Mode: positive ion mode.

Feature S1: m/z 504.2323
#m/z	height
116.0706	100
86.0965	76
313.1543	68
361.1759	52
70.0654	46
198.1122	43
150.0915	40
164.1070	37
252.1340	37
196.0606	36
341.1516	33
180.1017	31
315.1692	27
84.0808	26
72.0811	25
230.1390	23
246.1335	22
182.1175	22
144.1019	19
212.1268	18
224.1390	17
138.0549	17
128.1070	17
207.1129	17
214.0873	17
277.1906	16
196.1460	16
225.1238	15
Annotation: Fragments with one fitting formula: 164.1070 C10H14NO+, 150.0915 C9H12NO+, 144.1019 C7H14NO2+, 138.0549 C7H8NO2+, 128.1070 C7H14NO+, 116.0706 C5H10NO2+, 86.0965 C5H12N+, 84.0808 C5H10N+, 72.0811 C4H10N+, 70.0654 C4H8N+. Retention 1.3 min.

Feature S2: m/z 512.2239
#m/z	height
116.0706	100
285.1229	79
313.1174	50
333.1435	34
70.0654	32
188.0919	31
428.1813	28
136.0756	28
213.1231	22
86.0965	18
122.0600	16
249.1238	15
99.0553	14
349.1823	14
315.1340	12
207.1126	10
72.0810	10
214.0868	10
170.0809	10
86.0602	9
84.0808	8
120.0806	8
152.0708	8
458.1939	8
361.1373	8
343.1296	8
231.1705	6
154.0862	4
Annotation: Ion C23H34N3O10+, likely [M+H]+ of C23H33N3O10; structure open. Estimated probability 0.76. Retention 1.3 min.
Annotated peaks: 458.1939 C23H28N3O7+; 428.1813 C22H26N3O6+; 333.1435 C17H21N2O5+; 315.1340 C17H19N2O4+; 285.1229 C16H17N2O3+; 249.1238 C13H17N2O3+; 231.1705 C11H23N2O3+; 214.0868 C13H12NO2+; 213.1231 C10H17N2O3+; 207.1126 C11H15N2O2+; 188.0919 C8H14NO4+; 170.0809 C8H12NO3+; 152.0708 C8H10NO2+; 136.0756 C8H10NO+; 122.0600 C7H8NO+; 120.0806 C8H10N+; 116.0706 C5H10NO2+; 99.0553 C4H7N2O+; 86.0965 C5H12N+; 86.0602 C4H8NO+; 84.0808 C5H10N+; 72.0810 C4H10N+; 70.0654 C4H8N+
Structure candidates for C23H33N3O10 [M+H]+, most likely first: CC(NCC(=O)C(O)C(O)C(O)CO)C(=O)NC(Cc1ccc(O)cc1)C(=O)N1CCCC1C(=O)O (in silico): 0.13; none of these: 0.87

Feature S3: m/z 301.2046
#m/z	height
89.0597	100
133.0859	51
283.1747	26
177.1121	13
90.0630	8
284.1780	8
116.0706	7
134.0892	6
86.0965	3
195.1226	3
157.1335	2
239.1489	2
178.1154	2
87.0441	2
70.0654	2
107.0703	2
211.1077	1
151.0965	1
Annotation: Likely Hexaethylene glycol, OCCOCCOCCOCCOCCOCCO (C12H26O7, [M+NH4]+). What was isolated is the M+1 isotope of that ion. Estimated probability 0.75. Retention 1.4 min.

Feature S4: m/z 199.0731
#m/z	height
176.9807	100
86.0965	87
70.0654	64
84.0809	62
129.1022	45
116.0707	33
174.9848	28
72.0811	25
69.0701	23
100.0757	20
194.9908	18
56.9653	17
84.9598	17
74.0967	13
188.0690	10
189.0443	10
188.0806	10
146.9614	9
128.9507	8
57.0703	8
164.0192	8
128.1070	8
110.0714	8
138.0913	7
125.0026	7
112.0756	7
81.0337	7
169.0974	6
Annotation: Fragments with one fitting formula: 116.0707 C5H10NO2+, 112.0756 C6H10NO+, 110.0714 C5H8N3+, 100.0757 C5H10NO+, 84.0809 C5H10N+, 81.0337 C5H5O+, 74.0967 C4H12N+, 72.0811 C4H10N+, 70.0654 C4H8N+, 69.0701 C5H9+, 57.0703 C4H9+. Retention 1.4 min.

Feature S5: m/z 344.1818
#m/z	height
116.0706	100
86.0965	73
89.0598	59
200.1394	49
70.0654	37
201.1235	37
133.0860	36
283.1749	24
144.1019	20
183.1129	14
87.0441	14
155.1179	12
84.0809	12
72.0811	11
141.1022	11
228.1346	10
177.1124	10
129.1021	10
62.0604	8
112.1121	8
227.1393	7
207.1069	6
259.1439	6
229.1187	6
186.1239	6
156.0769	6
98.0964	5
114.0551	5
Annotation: Ion C15H26N3O6+, likely [M+H]+ of C15H25N3O6; structure open. Class: Carboxylic acids and derivatives. Estimated probability 0.97. Retention 1.4 min.
Annotated peaks: 229.1187 C10H17N2O4+; 228.1346 C10H18N3O3+; 227.1393 C11H19N2O3+; 201.1235 C9H17N2O3+; 200.1394 C9H18N3O2+; 186.1239 C8H16N3O2+; 183.1129 C9H15N2O2+; 177.1124 C8H17O4+; 156.0769 C6H10N3O2+; 155.1179 C8H15N2O+; 144.1019 C7H14NO2+; 141.1022 C7H13N2O+; 129.1021 C6H13N2O+; 116.0706 C5H10NO2+; 114.0551 C5H8NO2+; 112.1121 C7H14N+; 98.0964 C6H12N+; 89.0598 C4H9O2+; 87.0441 C4H7O2+; 86.0965 C5H12N+; 84.0809 C5H10N+; 72.0811 C4H10N+; 70.0654 C4H8N+; 62.0604 C2H8NO+
Structure candidates for C15H25N3O6 [M+H]+, most likely first: Asp-Leu-Pro, CC(C)CC(NC(=O)C(N)CC(=O)O)C(=O)N1CCCC1C(=O)O: 0.06; Asp-Ile-Pro, CCC(C)C(NC(=O)C(N)CC(=O)O)C(=O)N1CCCC1C(=O)O: 0.05; none of these: 0.89

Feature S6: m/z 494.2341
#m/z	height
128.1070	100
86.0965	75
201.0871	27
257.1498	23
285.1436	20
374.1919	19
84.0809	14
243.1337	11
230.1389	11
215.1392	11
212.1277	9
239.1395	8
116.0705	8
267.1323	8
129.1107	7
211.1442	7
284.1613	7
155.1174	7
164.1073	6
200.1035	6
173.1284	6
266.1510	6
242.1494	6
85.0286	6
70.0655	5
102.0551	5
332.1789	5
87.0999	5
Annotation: Fragments with one fitting formula: 173.1284 C8H17N2O2+, 164.1073 C10H14NO+, 128.1070 C7H14NO+, 116.0705 C5H10NO2+, 102.0551 C4H8NO2+, 86.0965 C5H12N+, 85.0286 C4H5O2+, 84.0809 C5H10N+, 70.0655 C4H8N+. Ranked ion formulas (unconfirmed): C20H36N3O11+ (score 0.11, explains 97%). Retention 1.5 min.

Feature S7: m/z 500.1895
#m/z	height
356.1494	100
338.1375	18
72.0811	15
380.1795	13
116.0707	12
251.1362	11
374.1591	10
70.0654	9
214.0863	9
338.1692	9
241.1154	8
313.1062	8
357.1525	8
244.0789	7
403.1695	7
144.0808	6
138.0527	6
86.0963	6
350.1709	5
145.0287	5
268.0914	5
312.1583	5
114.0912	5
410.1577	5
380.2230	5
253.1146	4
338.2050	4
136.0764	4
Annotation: Precursor loses C6H10O5 to 338.1375. Fragments with one fitting formula: 144.0808 C10H10N+, 116.0707 C5H10NO2+, 86.0963 C5H12N+, 72.0811 C4H10N+, 70.0654 C4H8N+. Ranked ion formulas (unconfirmed): C24H31NNaO9+ (score 0.14, explains 96%). Retention 1.5 min.

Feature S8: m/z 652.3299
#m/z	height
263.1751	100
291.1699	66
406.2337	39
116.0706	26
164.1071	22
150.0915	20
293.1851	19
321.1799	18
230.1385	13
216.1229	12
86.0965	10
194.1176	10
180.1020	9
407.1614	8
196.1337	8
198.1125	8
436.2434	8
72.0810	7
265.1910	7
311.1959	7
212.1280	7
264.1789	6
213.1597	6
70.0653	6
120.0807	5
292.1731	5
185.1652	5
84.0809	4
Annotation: Fragments with one fitting formula: 164.1071 C10H14NO+, 150.0915 C9H12NO+, 120.0807 C8H10N+, 116.0706 C5H10NO2+, 86.0965 C5H12N+, 72.0810 C4H10N+, 70.0653 C4H8N+. Retention 1.5 min.

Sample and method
Species: Homo sapiens
MS platform: Q Exactive
Study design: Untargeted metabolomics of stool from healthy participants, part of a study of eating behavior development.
Extract: ethanol-water (9:1)
Material: stool
Clinical group: healthy
Method: C18 RP-UHPLC, Q Exactive, positive mode
Title: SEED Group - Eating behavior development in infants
